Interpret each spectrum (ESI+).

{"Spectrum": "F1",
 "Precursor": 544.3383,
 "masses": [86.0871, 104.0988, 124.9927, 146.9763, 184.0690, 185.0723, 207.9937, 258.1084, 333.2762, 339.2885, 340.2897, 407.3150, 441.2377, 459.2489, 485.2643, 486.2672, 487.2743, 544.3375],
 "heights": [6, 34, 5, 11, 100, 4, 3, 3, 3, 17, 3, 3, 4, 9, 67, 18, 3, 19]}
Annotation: The ion is C26H52NNaO7P+. Retention 6.9 min.

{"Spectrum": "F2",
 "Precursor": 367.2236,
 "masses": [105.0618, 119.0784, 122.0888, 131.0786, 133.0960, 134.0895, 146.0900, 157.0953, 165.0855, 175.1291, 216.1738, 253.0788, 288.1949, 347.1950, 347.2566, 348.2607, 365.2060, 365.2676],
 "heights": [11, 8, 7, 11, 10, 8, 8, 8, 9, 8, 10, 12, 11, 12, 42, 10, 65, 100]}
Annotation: Ion formula probably C22H32NaO3+. A better scan would help confirm this. Much of the strong signal is not assigned to this ion. Retention 6.9 min.

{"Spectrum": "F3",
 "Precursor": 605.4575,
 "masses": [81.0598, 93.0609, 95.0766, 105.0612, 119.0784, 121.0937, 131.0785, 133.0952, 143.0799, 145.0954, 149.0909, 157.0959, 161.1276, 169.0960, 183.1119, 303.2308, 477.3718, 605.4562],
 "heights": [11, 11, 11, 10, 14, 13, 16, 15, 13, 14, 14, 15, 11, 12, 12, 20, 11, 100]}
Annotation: Ion formula probably C40H61O4+. A better scan would help confirm this. Much of the strong signal is not assigned to this ion. Retention 6.9 min.

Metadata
Species: Kyphosus vaigiensis
Mass spectrometer: maXis
Study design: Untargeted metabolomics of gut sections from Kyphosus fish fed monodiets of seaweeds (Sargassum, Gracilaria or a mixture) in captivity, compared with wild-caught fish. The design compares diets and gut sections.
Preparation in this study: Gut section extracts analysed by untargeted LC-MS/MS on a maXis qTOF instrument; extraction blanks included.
Sample metadata: treatment: Gracilaria diet; material: stomach; setting: farmed
Dataset: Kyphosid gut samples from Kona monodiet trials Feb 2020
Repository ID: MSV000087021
